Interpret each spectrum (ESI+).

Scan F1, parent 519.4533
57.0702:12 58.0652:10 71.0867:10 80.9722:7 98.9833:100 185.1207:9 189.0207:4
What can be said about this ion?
The ion is C30H64O4P+. Class: Organic phosphoric acids and derivatives. This scan alone may not settle the call. It comes off at 719 s.
Peak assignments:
  98.9833 H4O4P+
  57.0702 C4H9+

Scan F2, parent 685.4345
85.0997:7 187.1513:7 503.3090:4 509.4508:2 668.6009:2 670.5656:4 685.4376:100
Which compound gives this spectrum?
The ion is C42H63NaO4P+. Another ion of the same compound would help confirm this. It comes off at 719 s.

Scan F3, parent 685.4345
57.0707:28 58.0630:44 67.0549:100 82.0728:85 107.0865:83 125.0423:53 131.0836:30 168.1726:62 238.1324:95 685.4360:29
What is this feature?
Best ion formula, uncertain: C42H63NaO4P+. Another ion of the same compound would help confirm this. It comes off at 719 s.

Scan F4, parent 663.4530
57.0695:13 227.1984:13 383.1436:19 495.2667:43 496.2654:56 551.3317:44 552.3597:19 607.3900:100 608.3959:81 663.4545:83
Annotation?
Likely formula C42H63O4P ([M+H]+, ion C42H64O4P+). Class: Organic phosphoric acids and derivatives. This scan alone may not settle the call. It comes off at 719 s.
Structure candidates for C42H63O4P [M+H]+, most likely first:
  0.25 Tris(2,4-di-tert-butylphenyl)phosphate, CC(C)(C)c1ccc(OP(=O)(Oc2ccc(C(C)(C)C)cc2C(C)(C)C)Oc2ccc(C(C)(C)C)cc2C(C)(C)C)c(C(C)(C)C)c1
  0.04 tris[2-(2,4,4-trimethylpentan-2-yl)phenyl] phosphate, CC(C)(C)CC(C)(C)c1ccccc1OP(=O)(Oc1ccccc1C(C)(C)CC(C)(C)C)Oc1ccccc1C(C)(C)CC(C)(C)C
  0.03 tris[4-(2,4,4-trimethylpentan-2-yl)phenyl] phosphate, CC(C)(C)CC(C)(C)c1ccc(OP(=O)(Oc2ccc(C(C)(C)CC(C)(C)C)cc2)Oc2ccc(C(C)(C)CC(C)(C)C)cc2)cc1
  0.68 other
Peak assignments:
  663.4545 C42H64O4P+ (precursor)
  608.3959 C38H57O4P+•
  607.3900 C38H56O4P+ loss of C4H8
  495.2667 C30H40O4P+
  57.0695 C4H9+

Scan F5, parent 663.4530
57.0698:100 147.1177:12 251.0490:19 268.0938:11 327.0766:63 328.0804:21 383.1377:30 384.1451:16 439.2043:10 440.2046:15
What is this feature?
[M+H]+ of C42H63O4P; a weak lead is Tris(2,4-di-tert-butylphenyl)phosphate, CC(C)(C)c1ccc(OP(=O)(Oc2ccc(C(C)(C)C)cc2C(C)(C)C)Oc2ccc(C(C)(C)C)cc2C(C)(C)C)c(C(C)(C)C)c1 or something close to it. This scan alone may not settle the call. It comes off at 720 s.
Structure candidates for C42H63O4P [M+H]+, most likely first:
  0.13 Tris(2,4-di-tert-butylphenyl)phosphate, CC(C)(C)c1ccc(OP(=O)(Oc2ccc(C(C)(C)C)cc2C(C)(C)C)Oc2ccc(C(C)(C)C)cc2C(C)(C)C)c(C(C)(C)C)c1
  0.07 tris(2,6-ditert-butylphenyl) phosphate, CC(C)(C)c1cccc(C(C)(C)C)c1OP(=O)(Oc1c(C(C)(C)C)cccc1C(C)(C)C)Oc1c(C(C)(C)C)cccc1C(C)(C)C
  0.05 tris(2,3-ditert-butylphenyl) phosphate, CC(C)(C)c1cccc(OP(=O)(Oc2cccc(C(C)(C)C)c2C(C)(C)C)Oc2cccc(C(C)(C)C)c2C(C)(C)C)c1C(C)(C)C
  0.04 tris(2,5-ditert-butylphenyl) phosphate, CC(C)(C)c1ccc(C(C)(C)C)c(OP(=O)(Oc2cc(C(C)(C)C)ccc2C(C)(C)C)Oc2cc(C(C)(C)C)ccc2C(C)(C)C)c1
  0.71 other
Peak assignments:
  439.2043 C26H32O4P+
  327.0766 C18H16O4P+
  147.1177 C11H15+
  57.0698 C4H9+

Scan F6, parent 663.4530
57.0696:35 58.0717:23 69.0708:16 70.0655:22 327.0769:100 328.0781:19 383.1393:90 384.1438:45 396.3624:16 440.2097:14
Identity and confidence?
Low-mass fragments fit 70.0655 C4H8N+, 57.0696 C4H9+. Often a marker: 70.0655 (proline immonium); isomers are possible. It comes off at 721 s.

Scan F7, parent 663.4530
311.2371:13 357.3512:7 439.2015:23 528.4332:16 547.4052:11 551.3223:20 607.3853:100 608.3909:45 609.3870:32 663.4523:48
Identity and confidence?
The ion is C42H64O4P+. This scan alone may not settle the call. It comes off at 722 s.

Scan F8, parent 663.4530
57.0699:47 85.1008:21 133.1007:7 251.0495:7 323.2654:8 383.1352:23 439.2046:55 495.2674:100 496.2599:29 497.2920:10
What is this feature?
Low-mass fragments fit 133.1007 C10H13+, 85.1008 C6H13+, 57.0699 C4H9+. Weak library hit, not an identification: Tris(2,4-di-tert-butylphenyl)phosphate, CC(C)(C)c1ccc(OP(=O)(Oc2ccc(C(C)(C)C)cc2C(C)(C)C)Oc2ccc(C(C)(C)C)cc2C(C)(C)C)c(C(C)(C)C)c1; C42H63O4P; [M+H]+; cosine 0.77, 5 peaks. It comes off at 722 s.

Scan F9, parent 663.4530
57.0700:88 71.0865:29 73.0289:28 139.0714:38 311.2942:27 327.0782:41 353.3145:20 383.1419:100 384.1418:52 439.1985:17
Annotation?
Best ion formula, uncertain: C42H64O4P+. It comes off at 722 s.

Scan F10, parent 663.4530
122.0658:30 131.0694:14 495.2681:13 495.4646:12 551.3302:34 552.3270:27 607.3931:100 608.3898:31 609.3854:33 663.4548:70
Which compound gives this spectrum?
Likely formula C42H63O4P ([M+H]+, ion C42H64O4P+). This scan alone may not settle the call. It comes off at 723 s.
Structure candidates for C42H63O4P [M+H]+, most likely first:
  0.39 Tris(2,4-di-tert-butylphenyl)phosphate, CC(C)(C)c1ccc(OP(=O)(Oc2ccc(C(C)(C)C)cc2C(C)(C)C)Oc2ccc(C(C)(C)C)cc2C(C)(C)C)c(C(C)(C)C)c1
  0.05 tris(2,6-ditert-butylphenyl) phosphate, CC(C)(C)c1cccc(C(C)(C)C)c1OP(=O)(Oc1c(C(C)(C)C)cccc1C(C)(C)C)Oc1c(C(C)(C)C)cccc1C(C)(C)C
  0.05 tris(2,5-ditert-butylphenyl) phosphate, CC(C)(C)c1ccc(C(C)(C)C)c(OP(=O)(Oc2cc(C(C)(C)C)ccc2C(C)(C)C)Oc2cc(C(C)(C)C)ccc2C(C)(C)C)c1
  0.51 other
Peak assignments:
  663.4548 C42H64O4P+ (precursor)
  607.3931 C38H56O4P+ loss of C4H8
  551.3302 C34H48O4P+
  495.2681 C30H40O4P+

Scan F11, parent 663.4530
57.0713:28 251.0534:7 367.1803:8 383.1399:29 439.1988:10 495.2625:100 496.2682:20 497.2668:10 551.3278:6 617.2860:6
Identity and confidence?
Formula candidates: C35H69O7P2+, score 0.19. It comes off at 724 s.

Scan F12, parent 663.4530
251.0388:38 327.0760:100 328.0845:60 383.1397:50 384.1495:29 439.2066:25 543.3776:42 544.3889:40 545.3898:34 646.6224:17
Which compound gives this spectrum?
Best ion formula, uncertain: C42H64O4P+. It comes off at 724 s.

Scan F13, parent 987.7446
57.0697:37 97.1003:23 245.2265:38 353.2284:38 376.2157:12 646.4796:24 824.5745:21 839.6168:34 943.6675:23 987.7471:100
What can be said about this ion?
Low-mass fragments fit 97.1003 C7H13+, 57.0697 C4H9+. It comes off at 724 s.

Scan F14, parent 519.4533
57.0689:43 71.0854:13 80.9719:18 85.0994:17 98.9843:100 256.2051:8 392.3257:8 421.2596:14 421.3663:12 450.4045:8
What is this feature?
Likely formula C30H63O4P ([M+H]+, ion C30H64O4P+). Class: Organic phosphoric acids and derivatives. This scan alone may not settle the call. It comes off at 725 s.
Structure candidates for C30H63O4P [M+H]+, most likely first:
  0.10 tris(3,7-dimethyloctyl) phosphate, CC(C)CCCC(C)CCOP(=O)(OCCC(C)CCCC(C)C)OCCC(C)CCCC(C)C
  0.10 tris-decyl phosphate, CCCCCCCCCCOP(=O)(OCCCCCCCCCC)OCCCCCCCCCC
  0.08 tris(8-methylnonyl) phosphate, CC(C)CCCCCCCOP(=O)(OCCCCCCCC(C)C)OCCCCCCCC(C)C
  0.03 bis(3,7,11-trimethyldodecyl) hydrogen phosphate, CC(C)CCCC(C)CCCC(C)CCOP(=O)(O)OCCC(C)CCCC(C)CCCC(C)C
  0.69 other
Peak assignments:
  98.9843 H4O4P+
  71.0854 C5H11+
  57.0689 C4H9+

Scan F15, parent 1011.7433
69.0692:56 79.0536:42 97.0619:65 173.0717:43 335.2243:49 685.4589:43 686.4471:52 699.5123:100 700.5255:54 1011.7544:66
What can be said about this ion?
Low-mass fragments fit 79.0536 C6H7+, 69.0692 C5H9+. It comes off at 726 s.

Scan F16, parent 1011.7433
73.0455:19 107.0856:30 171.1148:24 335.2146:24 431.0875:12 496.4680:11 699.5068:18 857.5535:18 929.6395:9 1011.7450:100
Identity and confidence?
Best ion formula, uncertain: C56H103N2O13+. It comes off at 727 s.

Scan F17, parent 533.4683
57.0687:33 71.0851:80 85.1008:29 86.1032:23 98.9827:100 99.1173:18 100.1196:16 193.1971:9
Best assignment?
Best ion formula, uncertain: C31H66O4P+. This scan alone may not settle the call. It comes off at 728 s.

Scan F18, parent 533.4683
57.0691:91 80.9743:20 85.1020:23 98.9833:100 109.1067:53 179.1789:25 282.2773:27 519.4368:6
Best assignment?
Best ion formula, uncertain: C31H66O4P+. It comes off at 728 s.
Structure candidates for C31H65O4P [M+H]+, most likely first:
  0.15 didecyl undecyl phosphate, CCCCCCCCCCCOP(=O)(OCCCCCCCCCC)OCCCCCCCCCC
  0.06 didodecyl heptyl phosphate, CCCCCCCCCCCCOP(=O)(OCCCCCCC)OCCCCCCCCCCCC
  0.05 bis(2-ethylhexyl) pentadecyl phosphate, CCCCCCCCCCCCCCCOP(=O)(OCC(CC)CCCC)OCC(CC)CCCC
  0.74 other
Peak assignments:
  179.1789 C13H23+
  98.9833 H4O4P+
  85.1020 C6H13+
  80.9743 H2O3P+
  57.0691 C4H9+

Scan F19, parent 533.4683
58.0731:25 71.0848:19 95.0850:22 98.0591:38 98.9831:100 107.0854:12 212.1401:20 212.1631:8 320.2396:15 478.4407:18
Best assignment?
Best ion formula, uncertain: C31H66O4P+. This scan alone may not settle the call. It comes off at 728 s.
Structure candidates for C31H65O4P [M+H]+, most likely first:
  0.10 didecyl undecyl phosphate, CCCCCCCCCCCOP(=O)(OCCCCCCCCCC)OCCCCCCCCCC
  0.04 didodecyl heptyl phosphate, CCCCCCCCCCCCOP(=O)(OCCCCCCC)OCCCCCCCCCCCC
  0.03 bis(2-ethylhexyl) pentadecyl phosphate, CCCCCCCCCCCCCCCOP(=O)(OCC(CC)CCCC)OCC(CC)CCCC
  0.83 other
Peak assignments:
  107.0854 C8H11+
  98.9831 H4O4P+
  95.0850 C7H11+
  71.0848 C5H11+

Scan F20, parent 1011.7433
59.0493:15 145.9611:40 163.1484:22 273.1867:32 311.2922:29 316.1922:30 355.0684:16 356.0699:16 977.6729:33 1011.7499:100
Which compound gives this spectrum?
Low-mass fragments fit 163.1484 C12H19+, 59.0493 C3H7O+. It comes off at 729 s.

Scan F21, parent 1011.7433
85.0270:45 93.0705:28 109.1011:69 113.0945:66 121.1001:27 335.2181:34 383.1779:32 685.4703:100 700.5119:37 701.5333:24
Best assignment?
Best ion formula, uncertain: C56H103N2O13+. It comes off at 729 s.
Peak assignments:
  700.5119 C39H72O10+•
  685.4703 C34H69O13+
  383.1779 C30H23+
  335.2181 C15H31N2O6+
  109.1011 C8H13+
  93.0705 C7H9+

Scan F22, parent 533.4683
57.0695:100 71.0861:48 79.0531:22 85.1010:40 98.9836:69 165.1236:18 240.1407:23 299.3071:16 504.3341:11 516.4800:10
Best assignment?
Best ion formula, uncertain: C31H66O4P+. It comes off at 729 s.
Peak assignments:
  98.9836 H4O4P+
  85.1010 C6H13+
  71.0861 C5H11+
  57.0695 C4H9+

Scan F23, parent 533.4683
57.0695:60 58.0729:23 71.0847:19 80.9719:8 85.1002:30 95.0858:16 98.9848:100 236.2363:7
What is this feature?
Best ion formula, uncertain: C31H66O4P+. It comes off at 729 s.
Peak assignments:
  98.9848 H4O4P+
  95.0858 C7H11+
  85.1002 C6H13+
  71.0847 C5H11+
  57.0695 C4H9+

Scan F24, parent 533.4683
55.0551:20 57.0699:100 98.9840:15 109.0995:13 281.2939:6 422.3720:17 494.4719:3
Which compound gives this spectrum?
Best ion formula, uncertain: C31H66O4P+. This scan alone may not settle the call. It comes off at 729 s.
Structure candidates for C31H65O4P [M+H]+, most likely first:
  0.10 didecyl undecyl phosphate, CCCCCCCCCCCOP(=O)(OCCCCCCCCCC)OCCCCCCCCCC
  0.04 didodecyl heptyl phosphate, CCCCCCCCCCCCOP(=O)(OCCCCCCC)OCCCCCCCCCCCC
  0.03 bis(2-ethylhexyl) pentadecyl phosphate, CCCCCCCCCCCCCCCOP(=O)(OCC(CC)CCCC)OCC(CC)CCCC
  0.83 other
Peak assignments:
  98.9840 H4O4P+
  57.0699 C4H9+
  55.0551 C4H7+

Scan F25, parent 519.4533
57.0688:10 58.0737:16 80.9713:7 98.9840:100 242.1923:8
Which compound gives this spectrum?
Best ion formula, uncertain: C30H64O4P+. Class: Organic phosphoric acids and derivatives. This scan alone may not settle the call. It comes off at 730 s.
Structure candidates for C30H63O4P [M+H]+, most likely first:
  0.30 tris-decyl phosphate, CCCCCCCCCCOP(=O)(OCCCCCCCCCC)OCCCCCCCCCC
  0.15 dipentadecyl hydrogen phosphate, CCCCCCCCCCCCCCCOP(=O)(O)OCCCCCCCCCCCCCCC
  0.04 bis(3,7,11-trimethyldodecyl) hydrogen phosphate, CC(C)CCCC(C)CCCC(C)CCOP(=O)(O)OCCC(C)CCCC(C)CCCC(C)C
  0.03 tris(3,7-dimethyloctyl) phosphate, CC(C)CCCC(C)CCOP(=O)(OCCC(C)CCCC(C)C)OCCC(C)CCCC(C)C
  0.03 hexadecyl tetradecyl hydrogen phosphate, CCCCCCCCCCCCCCCCOP(=O)(O)OCCCCCCCCCCCCCC
  0.45 other
Peak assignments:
  98.9840 H4O4P+

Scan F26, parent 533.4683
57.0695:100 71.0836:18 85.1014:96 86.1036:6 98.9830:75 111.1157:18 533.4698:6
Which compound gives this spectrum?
Best ion formula, uncertain: C31H66O4P+. It comes off at 730 s.
Peak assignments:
  533.4698 C31H66O4P+ (precursor)
  85.1014 C6H13+
  57.0695 C4H9+

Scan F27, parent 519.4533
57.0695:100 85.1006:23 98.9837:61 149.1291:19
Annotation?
Best ion formula, uncertain: C30H64O4P+. Class: Organic phosphoric acids and derivatives. It comes off at 731 s.
Structure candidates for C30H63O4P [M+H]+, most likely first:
  0.37 tris-decyl phosphate, CCCCCCCCCCOP(=O)(OCCCCCCCCCC)OCCCCCCCCCC
  0.18 dipentadecyl hydrogen phosphate, CCCCCCCCCCCCCCCOP(=O)(O)OCCCCCCCCCCCCCCC
  0.05 bis(3,7,11-trimethyldodecyl) hydrogen phosphate, CC(C)CCCC(C)CCCC(C)CCOP(=O)(O)OCCC(C)CCCC(C)CCCC(C)C
  0.04 tris(3,7-dimethyloctyl) phosphate, CC(C)CCCC(C)CCOP(=O)(OCCC(C)CCCC(C)C)OCCC(C)CCCC(C)C
  0.03 hexadecyl tetradecyl hydrogen phosphate, CCCCCCCCCCCCCCCCOP(=O)(O)OCCCCCCCCCCCCCC
  0.33 other
Peak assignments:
  98.9837 H4O4P+
  85.1006 C6H13+
  57.0695 C4H9+

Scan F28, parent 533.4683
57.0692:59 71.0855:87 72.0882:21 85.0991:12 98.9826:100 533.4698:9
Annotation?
Best ion formula, uncertain: C31H66O4P+. This scan alone may not settle the call. It comes off at 731 s.
Structure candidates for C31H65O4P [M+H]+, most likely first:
  0.10 didecyl undecyl phosphate, CCCCCCCCCCCOP(=O)(OCCCCCCCCCC)OCCCCCCCCCC
  0.04 didodecyl heptyl phosphate, CCCCCCCCCCCCOP(=O)(OCCCCCCC)OCCCCCCCCCCCC
  0.03 bis(2-ethylhexyl) pentadecyl phosphate, CCCCCCCCCCCCCCCOP(=O)(OCC(CC)CCCC)OCC(CC)CCCC
  0.83 other
Peak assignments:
  533.4698 C31H66O4P+ (precursor)
  71.0855 C5H11+
  57.0692 C4H9+

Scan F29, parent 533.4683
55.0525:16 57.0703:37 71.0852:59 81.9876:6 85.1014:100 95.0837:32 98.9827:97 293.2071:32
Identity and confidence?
Best ion formula, uncertain: C31H66O4P+. This scan alone may not settle the call. It comes off at 731 s.
Structure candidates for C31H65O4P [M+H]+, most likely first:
  0.10 didecyl undecyl phosphate, CCCCCCCCCCCOP(=O)(OCCCCCCCCCC)OCCCCCCCCCC
  0.04 didodecyl heptyl phosphate, CCCCCCCCCCCCOP(=O)(OCCCCCCC)OCCCCCCCCCCCC
  0.03 bis(2-ethylhexyl) pentadecyl phosphate, CCCCCCCCCCCCCCCOP(=O)(OCC(CC)CCCC)OCC(CC)CCCC
  0.83 other
Peak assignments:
  85.1014 C6H13+
  71.0852 C5H11+
  57.0703 C4H9+

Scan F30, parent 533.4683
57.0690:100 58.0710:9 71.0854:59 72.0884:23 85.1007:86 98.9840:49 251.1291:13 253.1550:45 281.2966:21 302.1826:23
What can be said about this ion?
Best ion formula, uncertain: C31H66O4P+. It comes off at 732 s.
Peak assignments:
  253.1550 C11H26O4P+
  98.9840 H4O4P+
  85.1007 C6H13+
  71.0854 C5H11+
  57.0690 C4H9+

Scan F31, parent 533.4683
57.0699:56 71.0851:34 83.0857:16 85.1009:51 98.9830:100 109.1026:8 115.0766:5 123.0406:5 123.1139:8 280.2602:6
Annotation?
Best ion formula, uncertain: C31H66O4P+. This scan alone may not settle the call. It comes off at 732 s.
Structure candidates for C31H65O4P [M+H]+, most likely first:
  0.10 didecyl undecyl phosphate, CCCCCCCCCCCOP(=O)(OCCCCCCCCCC)OCCCCCCCCCC
  0.04 didodecyl heptyl phosphate, CCCCCCCCCCCCOP(=O)(OCCCCCCC)OCCCCCCCCCCCC
  0.03 bis(2-ethylhexyl) pentadecyl phosphate, CCCCCCCCCCCCCCCOP(=O)(OCC(CC)CCCC)OCC(CC)CCCC
  0.83 other
Peak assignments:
  85.1009 C6H13+
  83.0857 C6H11+
  71.0851 C5H11+
  57.0699 C4H9+

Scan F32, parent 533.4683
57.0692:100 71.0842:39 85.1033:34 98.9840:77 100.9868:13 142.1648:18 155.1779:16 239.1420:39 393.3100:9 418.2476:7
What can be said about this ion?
Best ion formula, uncertain: C31H66O4P+. It comes off at 733 s.
Peak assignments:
  98.9840 H4O4P+
  57.0692 C4H9+

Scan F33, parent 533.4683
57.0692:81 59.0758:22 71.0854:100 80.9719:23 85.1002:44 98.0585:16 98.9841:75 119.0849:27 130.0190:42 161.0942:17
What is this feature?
Best ion formula, uncertain: C31H66O4P+. This scan alone may not settle the call. It comes off at 733 s.
Structure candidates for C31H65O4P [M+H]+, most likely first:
  0.10 didecyl undecyl phosphate, CCCCCCCCCCCOP(=O)(OCCCCCCCCCC)OCCCCCCCCCC
  0.04 didodecyl heptyl phosphate, CCCCCCCCCCCCOP(=O)(OCCCCCCC)OCCCCCCCCCCCC
  0.03 bis(2-ethylhexyl) pentadecyl phosphate, CCCCCCCCCCCCCCCOP(=O)(OCC(CC)CCCC)OCC(CC)CCCC
  0.83 other
Peak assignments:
  119.0849 C9H11+
  98.9841 H4O4P+
  85.1002 C6H13+
  71.0854 C5H11+
  57.0692 C4H9+

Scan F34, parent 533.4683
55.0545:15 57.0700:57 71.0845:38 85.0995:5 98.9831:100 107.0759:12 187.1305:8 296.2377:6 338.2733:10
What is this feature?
Best ion formula, uncertain: C31H66O4P+. This scan alone may not settle the call. It comes off at 733 s.

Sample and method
Sample origin: Tunicata
MS platform: 6545 Q-TOF LC/MS
Preparation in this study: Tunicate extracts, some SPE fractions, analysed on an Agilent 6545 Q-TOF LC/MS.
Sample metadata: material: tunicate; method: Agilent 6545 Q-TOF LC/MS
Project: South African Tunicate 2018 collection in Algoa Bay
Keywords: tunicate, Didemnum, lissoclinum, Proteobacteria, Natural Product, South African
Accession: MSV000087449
